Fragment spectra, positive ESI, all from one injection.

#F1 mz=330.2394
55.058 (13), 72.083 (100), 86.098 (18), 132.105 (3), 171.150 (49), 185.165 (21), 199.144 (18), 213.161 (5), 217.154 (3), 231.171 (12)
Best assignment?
Composition C16H32N3O4+; not identified further. Some main peaks are unassigned, so the spectrum may be mixed. RT = 9.2 min

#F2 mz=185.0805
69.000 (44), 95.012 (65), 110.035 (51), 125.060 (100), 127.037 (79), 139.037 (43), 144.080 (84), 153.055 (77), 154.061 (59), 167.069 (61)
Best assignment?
Tentatively 3,4,5-Trimethoxyphenol, COc1cc(O)cc(OC)c1OC (C9H12O4, [M+H]+). Some main peaks are unassigned, so the spectrum may be mixed. RT = 9.3 min

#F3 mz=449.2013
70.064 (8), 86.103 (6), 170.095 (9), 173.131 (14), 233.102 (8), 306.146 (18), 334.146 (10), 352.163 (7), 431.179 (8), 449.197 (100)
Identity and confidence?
Small ions: 70.064 C4H8N+. Commonly read as 70.064 (proline immonium), though other structures fit. RT = 9.3 min

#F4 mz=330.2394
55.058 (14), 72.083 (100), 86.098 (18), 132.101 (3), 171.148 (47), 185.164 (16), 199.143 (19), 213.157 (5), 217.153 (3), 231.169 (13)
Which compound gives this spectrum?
Best ion formula, uncertain: C16H32N3O4+. Another ion of the same compound would help confirm this. Some main peaks are unassigned, so the spectrum may be mixed. RT = 9.2 min

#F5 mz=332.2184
60.048 (11), 69.072 (6), 86.098 (52, C5H12N+), 87.057 (7, C3H7N2O+), 105.065 (3), 128.108 (19, C7H14NO+), 132.100 (4), 173.128 (100, C8H17N2O2+), 201.123 (14, C9H17N2O3+), 245.186 (2)
What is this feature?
Tentatively Ser-Ile-Leu, CCC(C)C(NC(=O)C(N)CO)C(=O)NC(CC(C)C)C(=O)O or a related isomer (C15H29N3O5, [M+H]+). RT = 9.3 min.
Chance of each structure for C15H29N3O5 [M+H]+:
- Ser-Ile-Ile, CCC(C)C(NC(=O)C(NC(=O)C(N)CO)C(C)CC)C(=O)O: 0.16
- Ser-Ile-Leu, CCC(C)C(NC(=O)C(N)CO)C(=O)NC(CC(C)C)C(=O)O: 0.10
- Ser-Leu-Leu, CC(C)CC(NC(=O)C(CC(C)C)NC(=O)C(N)CO)C(=O)O: 0.04
- Ser-Leu-Ile, CCC(C)C(NC(=O)C(CC(C)C)NC(=O)C(N)CO)C(=O)O: 0.04
- something else: 0.66

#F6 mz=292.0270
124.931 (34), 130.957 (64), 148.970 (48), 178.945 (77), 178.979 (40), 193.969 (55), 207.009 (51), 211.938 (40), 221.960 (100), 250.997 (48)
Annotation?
Reads as inorganic or metal-containing ion. A better scan would help confirm this. RT = 9.3 min

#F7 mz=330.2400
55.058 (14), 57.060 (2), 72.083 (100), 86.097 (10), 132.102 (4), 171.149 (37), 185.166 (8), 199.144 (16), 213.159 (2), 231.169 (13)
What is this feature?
Composition C16H32N3O4+; not identified further. Some main peaks are unassigned, so the spectrum may be mixed. RT = 9.2 min

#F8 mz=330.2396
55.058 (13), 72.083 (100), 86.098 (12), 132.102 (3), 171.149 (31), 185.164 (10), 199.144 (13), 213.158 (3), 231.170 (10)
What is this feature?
Best ion formula, uncertain: C16H32N3O4+. Another ion of the same compound would help confirm this. Some main peaks are unassigned, so the spectrum may be mixed. RT = 9.2 min

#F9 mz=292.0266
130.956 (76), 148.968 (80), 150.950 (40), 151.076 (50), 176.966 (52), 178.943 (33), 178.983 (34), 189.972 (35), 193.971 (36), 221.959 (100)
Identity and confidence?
Reads as inorganic or metal-containing ion. A better scan would help confirm this. RT = 9.2 min

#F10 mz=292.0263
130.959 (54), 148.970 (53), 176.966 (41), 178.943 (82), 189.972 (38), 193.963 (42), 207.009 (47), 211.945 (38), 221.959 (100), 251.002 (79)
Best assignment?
Reads as inorganic or metal-containing ion. A better scan would help confirm this. RT = 9.3 min

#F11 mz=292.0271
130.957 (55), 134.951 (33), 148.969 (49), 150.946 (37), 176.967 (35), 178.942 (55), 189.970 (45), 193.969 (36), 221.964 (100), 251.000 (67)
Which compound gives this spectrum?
Reads as inorganic or metal-containing ion. A better scan would help confirm this. RT = 9.2 min

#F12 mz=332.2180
60.047 (11), 69.071 (7, C5H9+), 86.097 (49, C5H12N+), 87.056 (5, C3H7N2O+), 128.107 (17, C7H14NO+), 132.101 (4), 173.129 (100, C8H17N2O2+), 201.124 (13, C9H17N2O3+)
Identity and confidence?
Tentatively Ser-Ile-Leu, CCC(C)C(NC(=O)C(N)CO)C(=O)NC(CC(C)C)C(=O)O or a related isomer (C15H29N3O5, [M+H]+). RT = 9.3 min.
Chance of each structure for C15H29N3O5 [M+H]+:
- Ser-Ile-Ile, CCC(C)C(NC(=O)C(NC(=O)C(N)CO)C(C)CC)C(=O)O: 0.16
- Ser-Ile-Leu, CCC(C)C(NC(=O)C(N)CO)C(=O)NC(CC(C)C)C(=O)O: 0.10
- Ser-Leu-Leu, CC(C)CC(NC(=O)C(CC(C)C)NC(=O)C(N)CO)C(=O)O: 0.04
- Ser-Leu-Ile, CCC(C)C(NC(=O)C(CC(C)C)NC(=O)C(N)CO)C(=O)O: 0.04
- something else: 0.66

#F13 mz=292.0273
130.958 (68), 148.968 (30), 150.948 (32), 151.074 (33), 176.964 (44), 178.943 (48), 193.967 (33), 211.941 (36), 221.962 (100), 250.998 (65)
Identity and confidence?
Reads as inorganic or metal-containing ion. A better scan would help confirm this. RT = 9.2 min

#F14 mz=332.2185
60.048 (13), 69.072 (8), 86.098 (59), 87.057 (8, C3H7N2O+), 105.068 (3), 128.109 (23), 132.104 (4), 173.129 (100, C8H17N2O2+), 201.124 (15, C9H17N2O3+), 245.187 (3)
What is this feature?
Best ion formula, uncertain: C15H30N3O5+. This spectrum alone may not be enough to confirm it. RT = 9.3 min

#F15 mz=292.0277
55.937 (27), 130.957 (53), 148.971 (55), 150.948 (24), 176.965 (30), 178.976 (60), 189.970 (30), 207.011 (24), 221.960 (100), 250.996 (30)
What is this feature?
Reads as inorganic or metal-containing ion. A better scan would help confirm this. RT = 9.3 min

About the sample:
Source given for the study: vinegar
MS platform: Agilent 5977B,  TripleTOF5600
Material: commercial vinegar
Dataset: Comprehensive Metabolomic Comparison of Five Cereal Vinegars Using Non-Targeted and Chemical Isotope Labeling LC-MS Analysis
Tags: GC-MS, LC-MS
